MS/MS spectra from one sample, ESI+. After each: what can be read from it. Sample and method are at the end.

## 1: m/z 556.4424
102.0547;27,109.0625;12,111.1185;32,113.1298;14,117.0927;10,133.0848;100 C6H13O3+,133.1003;43,151.0795;12,169.9666;14,177.1081;24,192.1413;11,194.0678;10,200.0904;12 C9H14NO4+,306.2368;19
Interpretation: Tentative composition C28H62NO9+. Class: Organooxygen compounds. Retention time: 799 s.

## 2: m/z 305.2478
105.0699;85 C8H9+,107.0849;100 C8H11+,109.1012;12 C8H13+,117.0700;11 C9H9+,119.0476;7,119.0846;33 C9H11+,121.1001;26,128.0619;6,129.0684;9,131.0861;14,133.1005;15,135.0813;6,135.1164;16 C10H15+,147.1156;8 C11H15+
Interpretation: Tentative composition C20H33O2+. Retention time: 789 s.

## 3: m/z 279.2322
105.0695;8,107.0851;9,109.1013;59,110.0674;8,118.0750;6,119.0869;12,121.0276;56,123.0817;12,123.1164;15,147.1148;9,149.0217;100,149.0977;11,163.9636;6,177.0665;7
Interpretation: Tentative composition C18H31O2+. Retention time: 824 s.

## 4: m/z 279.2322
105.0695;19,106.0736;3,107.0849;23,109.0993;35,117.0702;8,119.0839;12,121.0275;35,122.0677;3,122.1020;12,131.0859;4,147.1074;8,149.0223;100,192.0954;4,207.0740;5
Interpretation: Tentative composition C18H31O2+. Some main peaks are unassigned, so the spectrum may be mixed. Retention time: 806 s.

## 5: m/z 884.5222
105.0889;6,111.0434;25 C6H7O2+,129.0550;16 C6H9O3+,133.0858;5,173.1532;100 C10H21O2+,219.1566;5,225.1073;4,229.1418;28 C12H21O4+,261.1295;8,279.1440;10 C12H23O7+,375.1985;10 C18H31O8+,393.2116;5 C18H33O9+,489.2639;8,603.3340;8 C30H51O12+
Interpretation: Tentatively CCC(C)C(O)C(=O)OC(C(=O)OC(C(=O)OCC(O)C(O)C(O)C(O)COC(=O)C(OC(=O)C(OC(=O)C(O)C(C)CC)C(C)CC)C(C)CC)C(C)CC)C(C)CC or a related isomer (C42H74O18, [M+NH4]+). Class: Peptidomimetics. Retention time: 828 s.
Chance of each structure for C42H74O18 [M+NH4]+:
CCC(C)C(O)C(=O)OC(C(=O)OC(C(=O)OCC(O)C(O)C(O)C(O)COC(=O)C(OC(=O)C(OC(=O)C(O)C(C)CC)C(C)CC)C(C)CC)C(C)CC)C(C)CC 0.15
CCC(C)C(O)C(=O)OC(C(=O)OC(C(=O)OC(C(=O)OC(C(=O)OC(C(=O)OCC(O)C(O)C(O)C(O)CO)C(C)CC)C(C)CC)C(C)CC)C(C)CC)C(C)CC (in silico) 0.05
other 0.80

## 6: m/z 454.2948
107.0480;5 C7H7O+,109.1013;6 C8H13+,123.1162;12 C9H15+,149.0953;7 C10H13O+,171.0784;4,228.0999;4 C14H14NO2+,230.0800;90 C13H12NO3+,244.0599;9 C13H10NO4+,244.0950;6 C14H14NO3+,256.0959;100 C15H14NO3+,272.0922;4 C15H14NO4+,282.1092;4,296.1287;7 C18H18NO3+,298.1429;6 C18H20NO3+
Interpretation: Tentatively sambutoxin, CCC(C)CC(C)C=C(C)C1OC(c2c(O)c(-c3ccc(O)cc3)cn(C)c2=O)CCC1C or a related isomer (C28H39NO4, [M+H]+). Class: Prenol lipids. Retention time: 783 s.
Chance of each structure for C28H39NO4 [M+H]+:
sambutoxin, CCC(C)CC(C)C=C(C)C1OC(c2c(O)c(-c3ccc(O)cc3)cn(C)c2=O)CCC1C 0.39
other 0.61

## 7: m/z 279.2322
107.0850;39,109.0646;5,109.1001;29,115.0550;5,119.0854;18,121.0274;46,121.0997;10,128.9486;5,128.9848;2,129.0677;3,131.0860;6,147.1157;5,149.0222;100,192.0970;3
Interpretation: C18H31O2+; most likely C18H30O2 as [M+H]+. No structure assigned. Retention time: 786 s.

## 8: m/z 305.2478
103.0535;13 C8H7+,105.0696;100 C8H9+,106.0773;12 C8H10+•,107.0850;98 C8H11+,109.1011;13 C8H13+,117.0696;19 C9H9+,119.0842;29 C9H11+,121.1005;43,128.0616;10 C10H8+•,131.0845;26 C10H11+,133.1010;20,135.1144;15,147.1166;9 C11H15+,235.0755;7
Interpretation: Tentative composition C20H33O2+. Retention time: 788 s.

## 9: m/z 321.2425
105.0698;100 C8H9+,107.0489;18 C7H7O+,107.0848;16 C8H11+,109.1016;19 C8H13+,117.0702;22 C9H9+,119.0845;18 C9H11+,121.1006;21,125.0965;12 C8H13O+,128.0606;14 C10H8+•,131.0860;20 C10H11+,145.0991;13,147.1157;14 C11H15+,204.0881;12,208.1281;13
Interpretation: C20H33O3+; most likely C20H32O3 as [M+H]+. No structure assigned. Retention time: 810 s.

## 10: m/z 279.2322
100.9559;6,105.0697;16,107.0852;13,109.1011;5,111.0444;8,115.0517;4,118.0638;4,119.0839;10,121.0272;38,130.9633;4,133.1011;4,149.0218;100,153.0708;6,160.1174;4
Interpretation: C18H31O2+; most likely C18H30O2 as [M+H]+. No structure assigned. Some main peaks are unassigned, so the spectrum may be mixed. Retention time: 805 s.

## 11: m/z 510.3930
104.1067;100 C5H14NO+,124.9996;16 C2H6O4P+,166.0623;4,184.0727;22 C5H15NO4P+
Interpretation: Likely the lipid LPC O-18:0 (C26H56NO6P, [M+H]+). Retention time: 820 s.

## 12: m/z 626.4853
100.1116;3,101.0703;100 C4H9N2O+,118.1223;17 C6H16NO+,141.0666;2,196.1439;3,197.1293;7,213.1946;4,214.1539;9 C10H20N3O2+,224.1371;4,231.2034;3,240.2305;5 C15H30NO+,242.1514;3,268.2264;16 C16H30NO2+,324.2283;4
Interpretation: Tentative composition C33H64N5O6+. Retention time: 784 s.

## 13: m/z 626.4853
100.1117;5 C6H14N+,101.0702;100 C4H9N2O+,118.1213;18 C6H16NO+,128.1056;3,196.1441;4 C10H18N3O+,197.0901;2,197.1283;4 C10H17N2O2+,213.1962;3,214.1177;2,214.1546;8 C10H20N3O2+,224.1390;3,240.2305;10 C15H30NO+,268.2264;15 C16H30NO2+,324.2254;5 C17H30N3O3+
Interpretation: Tentative composition C33H64N5O6+. Retention time: 783 s.

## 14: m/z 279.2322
105.0698;40 C8H9+,107.0851;48 C8H11+,109.1008;100 C8H13+,116.0619;6,117.0687;8 C9H9+,119.0848;25 C9H11+,121.0278;27,121.1006;40,123.1139;18,128.0607;9,131.0856;20 C10H11+,145.1015;7 C11H13+,149.0221;71,159.1166;6
Interpretation: C18H31O2+; most likely C18H30O2 as [M+H]+. No structure assigned. Retention time: 819 s.

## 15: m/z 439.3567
105.0695;27 C8H9+,107.0850;67 C8H11+,109.1011;100 C8H13+,119.0844;36 C9H11+,121.0999;27,123.1158;57 C9H15+,133.1010;44,135.1151;36,137.1317;51 C10H17+,145.1012;41 C11H13+,147.1161;26 C11H15+,157.1007;46 C12H13+,175.1477;28 C13H19+,201.1640;36 C15H21+
Interpretation: Ion formula C30H47O2+; adduct and structure open. This scan alone may not settle the call. Retention time: 804 s.

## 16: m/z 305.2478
105.0691;56 C8H9+,107.0853;100 C8H11+,109.1005;10 C8H13+,117.0700;11 C9H9+,119.0847;46 C9H11+,121.1004;36,129.0675;11,131.0839;10,133.1008;19,157.1006;14 C12H13+,219.0797;18,234.1023;13,244.0863;8,247.0762;12
Interpretation: Tentative composition C20H33O2+. Retention time: 785 s.

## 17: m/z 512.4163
103.0736;12,105.0695;8 C8H9+,107.0848;10 C8H11+,109.1012;7 C8H13+,110.1042;6,111.1175;6,117.0920;23,119.0841;13,127.0730;14,133.0849;100 C6H13O3+,135.1142;8,171.0633;7,177.1100;9,261.2177;6
Interpretation: C26H58NO8+; most likely C26H54O8 as [M+NH4]+. No structure assigned. Retention time: 798 s.
Chance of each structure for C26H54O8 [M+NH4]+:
Dodecylheptaglycol, CCCCCCCCCCCCOCCOCCOCCOCCOCCOCCOCCO 0.38
other 0.62

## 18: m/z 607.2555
107.0848;6 C8H11+,109.1004;5 C8H13+,111.0782;4,117.0688;4,119.0839;10,134.1028;4,474.2010;8 C27H28N3O5+,475.2088;9,475.2476;5,503.2379;5,519.2385;17 C32H31N4O3+ (loss of C3H4O3),547.2333;100 C33H31N4O4+ (loss of C2H4O2),579.2566;10 C34H35N4O5+ (loss of CO),607.2559;4 precursor
Interpretation: Tentative composition C35H35N4O6+. Retention time: 812 s.

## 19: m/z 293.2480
105.0694;100 C8H9+,107.0493;36 C7H7O+,107.0848;85 C8H11+,109.1009;47 C8H13+,117.0704;47 C9H9+,119.0836;25,121.0652;28 C8H9O+,121.0995;32,123.0819;29,131.0850;38 C10H11+,133.0966;27,135.0784;22,135.1183;23,173.1323;28
Interpretation: Tentative composition C19H33O2+. This scan alone may not settle the call. Retention time: 803 s.

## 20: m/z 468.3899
105.0695;20 C8H9+,107.0883;14,117.0910;42 C6H13O2+,121.0994;18,122.0676;15,133.0857;100,133.1007;29,135.0821;16,139.0722;22,151.1128;16,183.1115;29,248.1486;24 C11H22NO5+,251.1420;19,253.2389;16
Interpretation: Tentative composition C24H54NO7+. Retention time: 801 s.

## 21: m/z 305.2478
103.0527;9,105.0691;88 C8H9+,107.0851;100 C8H11+,109.1012;15 C8H13+,119.0464;8,119.0841;32 C9H11+,121.1013;17,129.0673;8,133.1008;22,135.1154;12 C10H15+,147.1163;15 C11H15+,219.0802;10,233.0929;9,235.0755;9
Interpretation: Tentative composition C20H33O2+. Retention time: 786 s.

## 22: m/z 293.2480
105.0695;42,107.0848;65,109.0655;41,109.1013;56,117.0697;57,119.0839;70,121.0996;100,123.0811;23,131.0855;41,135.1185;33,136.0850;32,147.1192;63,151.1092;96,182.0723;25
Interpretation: Ion formula C19H33O2+; adduct and structure open. Some main peaks are unassigned, so the spectrum may be mixed. Retention time: 804 s.

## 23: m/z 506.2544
105.0698;6 C8H9+,119.0486;100 C8H7O+,123.0798;7 C8H11O+,133.0648;9 C9H9O+,147.0437;25 C9H7O2+,147.0795;11 C10H11O+,148.0871;7,151.0750;24 C9H11O2+,161.0954;37 C11H13O+,179.0696;23 C10H11O3+,241.0853;35 C15H13O3+,270.1243;6,284.1032;10,294.1247;6
Interpretation: Tentatively C=CCc1ccc(Oc2cc(CC=C)cc(OC)c2Oc2cc(CC=C)cc(OC)c2O)c(OC)c1 or a related isomer (C30H32O6, [M+NH4]+). Retention time: 790 s.
Chance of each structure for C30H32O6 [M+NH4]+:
C=CCc1ccc(Oc2cc(CC=C)cc(OC)c2Oc2cc(CC=C)cc(OC)c2O)c(OC)c1 0.20
other 0.80

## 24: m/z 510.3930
104.1064;100 C5H14NO+,121.0997;1,124.9995;14 C2H6O4P+,166.0624;5 C5H13NO3P+,184.0723;22 C5H15NO4P+
Interpretation: Likely the lipid LPC O-18:0 (C26H56NO6P, [M+H]+). Retention time: 823 s.

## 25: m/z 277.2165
105.0696;100 C8H9+,107.0850;64 C8H11+,108.0960;24,109.0650;13 C7H9O+,109.0999;26 C8H13+,115.0528;9,117.0696;30 C9H9+,118.0780;19 C9H10+•,119.0873;20,121.0639;25 C8H9O+,123.0817;23,131.0824;30,165.1255;15,179.1403;13
Interpretation: Tentative composition C18H29O2+. This spectrum alone may not be enough to confirm it. Retention time: 820 s.

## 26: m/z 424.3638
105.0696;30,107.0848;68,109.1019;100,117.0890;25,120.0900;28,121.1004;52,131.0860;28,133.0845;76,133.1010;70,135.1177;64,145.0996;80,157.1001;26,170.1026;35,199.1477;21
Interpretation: Fragments with one fitting formula: 170.1026 C6H12N5O+, 157.1001 C12H13+, 131.0860 C10H11+, 107.0848 C8H11+, 105.0696 C8H9+. Retention time: 801 s.

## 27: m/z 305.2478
105.0340;12 C7H5O+,105.0694;100 C8H9+,107.0851;94 C8H11+,119.0851;15 C9H11+,121.0994;26,128.0636;8,131.0846;10 C10H11+,133.1009;16,135.1165;8 C10H15+,147.1160;20 C11H15+,159.1172;10 C12H15+,203.0847;7,221.0597;8,277.0744;7
Interpretation: Tentative composition C20H33O2+. Retention time: 790 s.

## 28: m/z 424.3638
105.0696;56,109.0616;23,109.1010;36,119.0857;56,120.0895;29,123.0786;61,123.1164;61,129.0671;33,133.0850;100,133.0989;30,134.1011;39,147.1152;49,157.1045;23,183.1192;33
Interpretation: Fragments with one fitting formula: 123.1164 C9H15+, 119.0857 C9H11+, 109.1010 C8H13+, 105.0696 C8H9+. Retention time: 800 s.

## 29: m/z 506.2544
105.0697;7 C8H9+,119.0488;100 C8H7O+,121.0639;6 C8H9O+,123.0798;11 C8H11O+,133.0646;7 C9H9O+,135.0799;6 C9H11O+,147.0439;28 C9H7O2+,147.0795;11 C10H11O+,151.0748;25 C9H11O2+,161.0955;39 C11H13O+,179.0695;17 C10H11O3+,238.0975;6,241.0853;33 C15H13O3+,284.1038;10 C17H16O4+•
Interpretation: Tentatively C=CCc1ccc(Oc2cc(CC=C)cc(OC)c2Oc2cc(CC=C)cc(OC)c2O)c(OC)c1 or a related isomer (C30H32O6, [M+NH4]+). Retention time: 788 s.
Chance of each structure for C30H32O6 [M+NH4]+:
C=CCc1ccc(Oc2cc(CC=C)cc(OC)c2Oc2cc(CC=C)cc(OC)c2O)c(OC)c1 0.20
other 0.80

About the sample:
Organism: Oldenlandia diffusa
MS platform: 6545 Q-TOF LC/MS
Preparation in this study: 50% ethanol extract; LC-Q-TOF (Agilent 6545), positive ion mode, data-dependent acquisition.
Study design: Herbal medicine extract of Oldenlandia diffusa (BHSSC) was prepared with 50% ethanol and profiled by LC-Q-TOF in positive ion mode. Five replicate data-dependent acquisition runs are provided with no comparison groups.
Material: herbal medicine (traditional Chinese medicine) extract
Extract: 50% ethanol
Study: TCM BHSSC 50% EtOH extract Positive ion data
